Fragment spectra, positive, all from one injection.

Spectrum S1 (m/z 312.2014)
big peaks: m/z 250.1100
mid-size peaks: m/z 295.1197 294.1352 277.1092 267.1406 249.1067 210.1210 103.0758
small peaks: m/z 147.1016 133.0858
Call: Ion formula C13H30NO7+; adduct and structure open. A better scan would help confirm this. Some main peaks are unassigned, so the spectrum may be mixed. RT = 212 s

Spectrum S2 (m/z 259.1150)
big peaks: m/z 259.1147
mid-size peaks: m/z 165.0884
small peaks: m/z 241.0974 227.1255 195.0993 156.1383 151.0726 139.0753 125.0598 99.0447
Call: Precursor loses CH2O2 + H2O to 195.0993. No confident formula. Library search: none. RT = 196 s

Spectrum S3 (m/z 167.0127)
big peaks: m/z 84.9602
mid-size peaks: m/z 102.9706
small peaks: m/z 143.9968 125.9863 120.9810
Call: Reads as inorganic or metal-containing ion. (p = 0.80). RT = 200 s

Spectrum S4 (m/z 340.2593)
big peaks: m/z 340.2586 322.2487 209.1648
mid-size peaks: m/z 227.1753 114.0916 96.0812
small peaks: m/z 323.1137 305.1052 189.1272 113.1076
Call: [M+H]+ of C18H33N3O3; best candidate, uncertain: O=C1CCCCCNC(=O)CCCCCNC(=O)CCCCCN1. Class: Lactams. (p = 0.68). RT = 223 s.
Peak formulas, by exact mass: 96.0812 C6H10N+; 113.1076 C6H13N2+; 114.0916 C6H12NO+; 209.1648 C12H21N2O+; 227.1753 C12H23N2O2+; 322.2487 C18H32N3O2+ loss of H2O; 340.2586 precursor
Structure candidates, most likely first: O=C1CCCCCNC(=O)CCCCCNC(=O)CCCCCN1 as [M+H]+ (0.68); 6-[6-(6-aminohexanoylamino)hexanoylamino]hexanoic acid, NCCCCCC(=O)NCCCCCC(=O)NCCCCCC(=O)O as [M+H-H2O]+ (0.03); not listed (0.29)

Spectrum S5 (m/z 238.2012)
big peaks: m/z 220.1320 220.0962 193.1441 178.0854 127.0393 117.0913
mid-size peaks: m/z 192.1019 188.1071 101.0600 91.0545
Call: Ion formula probably C11H28NO4+. This spectrum alone may not be enough to confirm it. RT = 201 s

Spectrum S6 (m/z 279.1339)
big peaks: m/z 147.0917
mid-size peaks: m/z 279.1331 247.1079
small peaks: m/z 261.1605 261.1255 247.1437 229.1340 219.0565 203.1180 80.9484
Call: [M+H]+ of C14H18N2O4; best candidate, uncertain: alpha-ribazole, Cc1cc2ncn(C3OC(CO)C(O)C3O)c2cc1C. Class: Nucleoside and nucleotide analogues. (p = 0.68). RT = 192 s.
Peak formulas, by exact mass: 147.0917 C9H11N2+; 203.1180 C12H15N2O+ loss of C2H4O3; 247.1079 C13H15N2O3+ loss of CH4O; 279.1331 precursor
Structure candidates for C14H18N2O4 [M+H]+, most likely first: alpha-ribazole, Cc1cc2ncn(C3OC(CO)C(O)C3O)c2cc1C (0.68); not listed (0.32)

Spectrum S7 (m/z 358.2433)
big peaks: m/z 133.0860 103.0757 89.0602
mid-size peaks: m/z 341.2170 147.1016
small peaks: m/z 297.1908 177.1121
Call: [M+NH4]+ of C15H32O8, probably COCCOCCOCCOCCOCCOCCOCCO. Class: Organooxygen compounds. (p = 0.76). RT = 236 s.
Peak formulas, by exact mass: 89.0602 C4H9O2+; 103.0757 C5H11O2+ (piece *CCOCCOC); 147.1016 C7H15O3+ (piece *CCOCCOCCOC); 177.1121 C8H17O4+; 341.2170 C15H33O8+ loss of NH3
Structure candidates for C15H32O8 [M+NH4]+, most likely first: COCCOCCOCCOCCOCCOCCOCCO (0.76); not listed (0.24)

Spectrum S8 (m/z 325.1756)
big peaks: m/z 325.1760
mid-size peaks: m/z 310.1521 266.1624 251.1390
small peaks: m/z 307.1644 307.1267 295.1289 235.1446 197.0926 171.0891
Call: Ion C16H25N2O5+, likely [M+H]+ of C16H24N2O5; structure open. A better scan would help confirm this. (p = 0.80). RT = 209 s.
Peak formulas, by exact mass: 197.0926 C9H13N2O3+; 235.1446 C13H19N2O2+ loss of C3H6O3; 251.1390 C13H19N2O3+ loss of C3H6O2; 266.1624 C14H22N2O3+•; 295.1289 C14H19N2O5+ loss of C2H6; 310.1521 C15H22N2O5+•; 325.1760 precursor
Structure candidates for C16H24N2O5 [M+H]+, most likely first: COC1=C(NC2=CCCCC2)CC(O)(CO)CC1=NCC(=O)O (in silico) (0.12); not listed (0.88)

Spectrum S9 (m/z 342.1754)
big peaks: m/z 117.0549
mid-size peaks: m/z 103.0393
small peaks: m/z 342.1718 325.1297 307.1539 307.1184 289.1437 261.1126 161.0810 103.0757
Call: Tentatively COC(=O)COCCOCCOCCOCCOCC(=O)O or a related isomer (C13H24O9, [M+NH4]+). Class: Carboxylic acids and derivatives. (p = 0.50). RT = 230 s.
Peak formulas, by exact mass: 103.0393 C4H7O3+; 103.0757 C5H11O2+; 117.0549 C5H9O3+; 161.0810 C7H13O4+
Structure candidates for C13H24O9 [M+NH4]+, most likely first: COC(=O)COCCOCCOCCOCCOCC(=O)O (0.24); not listed (0.76)

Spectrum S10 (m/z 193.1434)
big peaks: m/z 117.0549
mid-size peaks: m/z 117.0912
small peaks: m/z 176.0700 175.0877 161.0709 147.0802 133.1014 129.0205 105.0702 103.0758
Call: Ion formula probably C9H21O4+. Some main peaks are unassigned, so the spectrum may be mixed. RT = 201 s

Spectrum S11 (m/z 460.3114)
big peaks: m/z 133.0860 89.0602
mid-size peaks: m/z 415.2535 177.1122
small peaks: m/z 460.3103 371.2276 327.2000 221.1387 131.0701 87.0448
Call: [M+NH4]+ of C20H42O10; best candidate, uncertain: PEG-10EO, CCOCCOCCOCCOCCOCCOCCOCCOCCOCCO. Class: Organooxygen compounds. (p = 0.55). RT = 229 s.
Peak formulas, by exact mass: 87.0448 C4H7O2+; 89.0602 C4H9O2+; 177.1122 C8H17O4+; 221.1387 C10H21O5+; 371.2276 C16H35O9+ loss of C4H11NO; 415.2535 C18H39O10+ loss of C2H7N; 460.3103 precursor
Structure candidates for C20H42O10 [M+NH4]+, most likely first: PEG-10EO, CCOCCOCCOCCOCCOCCOCCOCCOCCOCCO (0.55); not listed (0.45)

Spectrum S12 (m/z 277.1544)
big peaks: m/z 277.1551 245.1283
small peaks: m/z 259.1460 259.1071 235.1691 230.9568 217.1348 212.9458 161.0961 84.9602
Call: Ion formula probably C15H21N2O3+. (p = 0.74). RT = 231 s.
Peak formulas, by exact mass: 245.1283 C14H17N2O2+ loss of CH4O; 277.1551 precursor
Structure candidates for C15H20N2O3 [M+H]+, most likely first: COC12ONC(c3ccccc3O)C1N1CCC2CC1 (0.17); not listed (0.83)

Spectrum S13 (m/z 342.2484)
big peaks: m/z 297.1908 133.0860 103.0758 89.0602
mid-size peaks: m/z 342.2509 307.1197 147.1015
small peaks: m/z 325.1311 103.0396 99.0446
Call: Probably not a sample metabolite as such: magnesium adduct ion, MgC17H36NO4+. (p = 0.56). RT = 218 s

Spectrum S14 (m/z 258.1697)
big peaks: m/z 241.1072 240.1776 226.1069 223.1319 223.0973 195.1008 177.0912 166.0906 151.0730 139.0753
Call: Ion formula probably C13H24NO4+. This ion alone may not settle the call. RT = 232 s

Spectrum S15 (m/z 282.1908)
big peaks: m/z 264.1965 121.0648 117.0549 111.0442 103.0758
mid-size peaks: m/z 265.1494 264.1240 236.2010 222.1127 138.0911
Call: Ion formula C12H28NO6+; adduct and structure open. A better scan would help confirm this. RT = 233 s

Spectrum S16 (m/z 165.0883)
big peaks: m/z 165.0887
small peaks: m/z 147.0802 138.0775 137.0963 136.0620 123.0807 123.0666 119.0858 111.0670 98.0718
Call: Ion formula probably C6H9N6+. RT = 205 s

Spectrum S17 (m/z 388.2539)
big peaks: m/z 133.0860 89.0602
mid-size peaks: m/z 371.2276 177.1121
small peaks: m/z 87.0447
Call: [M+NH4]+ of C16H34O9, probably Octaethylene glycol, OCCOCCOCCOCCOCCOCCOCCOCCO. Class: Organooxygen compounds. (p = 0.90). RT = 224 s.
Peak formulas, by exact mass: 87.0447 C4H7O2+; 89.0602 C4H9O2+ (piece *CCOCCO); 177.1121 C8H17O4+ (piece *CCOCCOCCOCCO); 371.2276 C16H35O9+ loss of NH3
Structure candidates for C16H34O9 [M+NH4]+, most likely first: Octaethylene glycol, OCCOCCOCCOCCOCCOCCOCCOCCO (0.90); not listed (0.10)

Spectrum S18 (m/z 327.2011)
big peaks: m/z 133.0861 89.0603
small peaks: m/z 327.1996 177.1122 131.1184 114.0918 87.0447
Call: Tentatively heptaethylene glycol, OCCOCCOCCOCCOCCOCCOCCO or a related isomer (C14H30O8, [M+H]+). (p = 0.68). RT = 195 s.
Peak formulas, by exact mass: 89.0603 C4H9O2+; 177.1122 C8H17O4+; 327.1996 precursor
Structure candidates for C14H30O8 [M+H]+, most likely first: heptaethylene glycol, OCCOCCOCCOCCOCCOCCOCCO (0.13); not listed (0.87)

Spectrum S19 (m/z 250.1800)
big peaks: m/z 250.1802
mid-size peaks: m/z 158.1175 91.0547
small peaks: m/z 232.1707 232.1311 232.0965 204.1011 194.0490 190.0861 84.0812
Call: Ion formula C15H24NO2+; adduct and structure open. A better scan would help confirm this. (p = 0.96). RT = 219 s.
Peak formulas, by exact mass: 84.0812 C5H10N+; 91.0547 C7H7+; 158.1175 C8H16NO2+ loss of C7H8; 232.1707 C15H22NO+ loss of H2O; 250.1802 precursor

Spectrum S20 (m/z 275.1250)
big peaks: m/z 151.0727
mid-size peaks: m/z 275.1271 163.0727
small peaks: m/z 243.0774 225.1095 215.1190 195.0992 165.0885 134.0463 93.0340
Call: By mass alone: 93.0340 C6H5O+. No confident formula. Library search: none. RT = 191 s

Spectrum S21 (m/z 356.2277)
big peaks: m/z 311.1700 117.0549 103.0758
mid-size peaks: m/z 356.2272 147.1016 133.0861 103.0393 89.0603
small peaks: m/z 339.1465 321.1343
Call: Ion C15H34NO8+, likely [M+NH4]+ of C15H30O8; structure open. (p = 0.81). RT = 222 s.
Peak formulas, by exact mass: 89.0603 C4H9O2+; 103.0393 C4H7O3+; 103.0758 C5H11O2+; 117.0549 C5H9O3+; 147.1016 C7H15O3+; 311.1700 C13H27O8+ loss of C2H7N; 356.2272 precursor
Structure candidates for C15H30O8 [M+NH4]+, most likely first: COCCOCCOCCOCCOCCOCCC(=O)OC (0.29); not listed (0.71)

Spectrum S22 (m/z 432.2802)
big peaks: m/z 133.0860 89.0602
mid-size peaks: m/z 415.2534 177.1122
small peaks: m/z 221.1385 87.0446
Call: [M+NH4]+ of C18H38O10, probably Nonaethylene glycol, OCCOCCOCCOCCOCCOCCOCCOCCOCCO. Class: Organooxygen compounds. (p = 0.88). RT = 235 s.
Peak formulas, by exact mass: 87.0446 C4H7O2+; 89.0602 C4H9O2+ (piece *CCOCCO); 177.1122 C8H17O4+ (piece *CCOCCOCCOCCO); 415.2534 C18H39O10+ loss of NH3
Structure candidates for C18H38O10 [M+NH4]+, most likely first: Nonaethylene glycol, OCCOCCOCCOCCOCCOCCOCCOCCOCCO (0.88); not listed (0.12)

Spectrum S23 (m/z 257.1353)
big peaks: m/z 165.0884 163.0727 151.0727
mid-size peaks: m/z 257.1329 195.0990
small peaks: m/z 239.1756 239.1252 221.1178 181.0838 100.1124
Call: Ion formula probably C9H17N6O3+. (p = 0.64). RT = 217 s.
Peak formulas, by exact mass: 100.1124 C6H14N+; 163.0727 C6H7N6+ loss of C3H10O3; 165.0884 C6H9N6+ loss of C3H8O3; 181.0838 C6H9N6O+ loss of C3H8O2; 195.0990 C7H11N6O+ loss of C2H6O2
Structure candidates for C9H16N6O3 [M+H]+, most likely first: COCNc1nc(NCC=O)nc(NCOC)n1 (0.11); N-[4,6-bis(methoxymethylamino)-1,3,5-triazin-2-yl]acetamide, COCNc1nc(NCOC)nc(NC(C)=O)n1 (0.05); not listed (0.84)

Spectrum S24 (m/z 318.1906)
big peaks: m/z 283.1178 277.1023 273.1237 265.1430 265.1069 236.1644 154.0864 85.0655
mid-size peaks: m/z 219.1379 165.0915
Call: Ion formula probably C15H28NO6+. A better scan would help confirm this. (p = 0.89). RT = 231 s.
Peak formulas, by exact mass: 85.0655 C5H9O+; 154.0864 C8H12NO2+; 165.0915 C10H13O2+; 219.1379 C14H19O2+ loss of CH9NO4; 236.1644 C14H22NO2+ loss of CH6O4; 265.1430 C15H21O4+ loss of 2 H2O + NH3

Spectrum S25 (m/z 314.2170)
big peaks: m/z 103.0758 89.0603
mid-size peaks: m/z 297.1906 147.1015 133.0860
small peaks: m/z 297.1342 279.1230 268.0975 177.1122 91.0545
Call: [M+NH4]+ of C13H28O7, probably hexaethylene glycol monomethyl ether, COCCOCCOCCOCCOCCOCCO. Class: Organooxygen compounds. (p = 0.80). RT = 222 s.
Peak formulas, by exact mass: 89.0603 C4H9O2+; 103.0758 C5H11O2+ (piece *CCOCCOC); 147.1015 C7H15O3+ (piece *CCOCCOCCOC); 297.1906 C13H29O7+ loss of NH3
Structure candidates for C13H28O7 [M+NH4]+, most likely first: hexaethylene glycol monomethyl ether, COCCOCCOCCOCCOCCOCCO (0.80); not listed (0.20)

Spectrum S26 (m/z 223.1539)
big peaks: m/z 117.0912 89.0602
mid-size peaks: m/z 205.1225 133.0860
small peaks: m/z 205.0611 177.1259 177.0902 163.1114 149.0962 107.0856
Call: By mass alone: 117.0912 C6H13O2+, 89.0602 C4H9O2+. Ranked ion formulas (unconfirmed): C10H23O5+, score 0.46. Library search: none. RT = 209 s

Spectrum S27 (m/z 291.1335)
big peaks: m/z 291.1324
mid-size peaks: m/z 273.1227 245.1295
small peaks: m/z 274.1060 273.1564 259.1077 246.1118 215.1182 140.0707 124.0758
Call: Precursor loses CH4O to 259.1077, CH3NO to 246.1118, CH2O2 to 245.1295. By mass alone: 140.0707 C7H10NO2+, 124.0758 C7H10NO+. No confident formula. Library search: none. RT = 240 s

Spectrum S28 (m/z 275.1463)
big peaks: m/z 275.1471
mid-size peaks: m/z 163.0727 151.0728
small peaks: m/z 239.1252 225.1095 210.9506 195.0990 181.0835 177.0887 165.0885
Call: Tentatively 2,5,8,11,14-Pentaoxahexadecan-16-ol, COCCOCCOCCOCCOCCO or a related isomer (C11H24O6, [M+Na]+). Class: Organooxygen compounds. This ion alone may not settle the call. (p = 0.52). RT = 199 s

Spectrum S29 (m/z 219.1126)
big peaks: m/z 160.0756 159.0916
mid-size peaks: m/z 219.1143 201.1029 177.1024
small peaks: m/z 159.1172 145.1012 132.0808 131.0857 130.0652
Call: Tentatively N-Acetylserotonin, CC(=O)NCCc1c[nH]c2ccc(O)cc12 or a related isomer (C12H14N2O2, [M+H]+). (p = 0.52). RT = 232 s.
Peak formulas, by exact mass: 131.0857 C10H11+ loss of C2H4N2O2; 132.0808 C9H10N+ loss of C3H5NO2; 145.1012 C11H13+ loss of CH2N2O2; 159.0916 C10H11N2+ loss of C2H4O2; 160.0756 C10H10NO+ loss of C2H5NO; 177.1024 C10H13N2O+ loss of C2H2O; 201.1029 C12H13N2O+ loss of H2O; 219.1143 precursor
Structure candidates for C12H14N2O2 [M+H]+, most likely first: N-Acetylserotonin, CC(=O)NCCc1c[nH]c2ccc(O)cc12 (0.10); N-[2-(2-oxo-1,3-dihydroindol-3-yl)ethyl]acetamide, CC(=O)NCCC1C(=O)Nc2ccccc21 (0.09); 1-acetyl-1,2,3,3a,8,8ahexahydropyrrolo[2,3-b]indol-3a-ol, CC(=O)N1CCC2(O)c3ccccc3NC12 (0.04); not listed (0.77)

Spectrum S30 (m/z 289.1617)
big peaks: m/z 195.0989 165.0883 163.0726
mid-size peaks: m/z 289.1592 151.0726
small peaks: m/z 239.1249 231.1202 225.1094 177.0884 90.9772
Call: Ion C10H21N6O4+, likely [M+H]+ of C10H20N6O4; structure open. (p = 0.80). RT = 209 s.
Peak formulas, by exact mass: 163.0726 C5H11N2O4+; 165.0883 C5H13N2O4+; 195.0989 C7H11N6O+ loss of C3H10O3; 225.1094 C8H13N6O2+ loss of C2H8O2; 231.1202 C7H15N6O3+ loss of C3H6O; 239.1249 C9H15N6O2+ loss of CH6O2; 289.1592 precursor
Structure candidates for C10H20N6O4 [M+H]+, most likely first: COCNc1nc(NCOC)nc(N(CO)COC)n1 (0.33); COCN(CO)c1nc(N)nc(N(COC)COC)n1 (0.23); not listed (0.44)

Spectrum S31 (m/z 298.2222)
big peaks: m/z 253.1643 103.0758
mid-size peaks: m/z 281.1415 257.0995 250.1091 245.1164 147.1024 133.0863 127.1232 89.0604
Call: Ion C13H32NO6+, likely [M+NH4]+ of C13H28O6; structure open. A better scan would help confirm this. (p = 0.88). RT = 201 s.
Peak formulas, by exact mass: 89.0604 C4H9O2+; 103.0758 C5H11O2+; 147.1024 C7H15O3+; 253.1643 C11H25O6+ loss of C2H7N

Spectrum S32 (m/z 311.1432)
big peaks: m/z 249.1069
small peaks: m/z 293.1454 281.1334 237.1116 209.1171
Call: Ion C10H20N6NaO4+, likely [M+Na]+ of C10H20N6O4; structure open. Class: Organooxygen compounds. This ion alone may not settle the call. (p = 0.75). RT = 216 s.
Peak formulas, by exact mass: 249.1069 C8H14N6NaO2+ loss of C2H6O2

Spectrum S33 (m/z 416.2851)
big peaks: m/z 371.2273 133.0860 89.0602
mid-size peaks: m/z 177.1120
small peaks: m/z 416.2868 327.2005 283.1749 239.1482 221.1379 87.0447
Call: Ion C18H42NO9+, likely [M+NH4]+ of C18H38O9; structure open. Class: Organooxygen compounds. (p = 0.84). RT = 214 s.
Peak formulas, by exact mass: 89.0602 C4H9O2+; 177.1120 C8H17O4+; 283.1749 C12H27O7+; 371.2273 C16H35O9+ loss of C2H7N; 416.2868 precursor
Structure candidates for C18H38O9 [M+NH4]+, most likely first: 3,6,9,12,15,18,21,24-octaoxahexacosan-1-ol, CCOCCOCCOCCOCCOCCOCCOCCOCCO (0.41); not listed (0.59)

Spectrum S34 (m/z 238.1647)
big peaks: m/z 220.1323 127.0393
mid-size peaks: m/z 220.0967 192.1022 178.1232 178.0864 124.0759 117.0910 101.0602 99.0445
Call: Ion formula probably C10H24NO5+. This ion alone may not settle the call. (p = 0.77). RT = 197 s.
Peak formulas, by exact mass: 99.0445 C5H7O2+; 101.0602 C5H9O2+; 117.0910 C6H13O2+; 124.0759 C7H10NO+; 127.0393 C6H7O3+

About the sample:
Source given for the study: environmental samples
Mass spectrometer: Q Exactive
Preparation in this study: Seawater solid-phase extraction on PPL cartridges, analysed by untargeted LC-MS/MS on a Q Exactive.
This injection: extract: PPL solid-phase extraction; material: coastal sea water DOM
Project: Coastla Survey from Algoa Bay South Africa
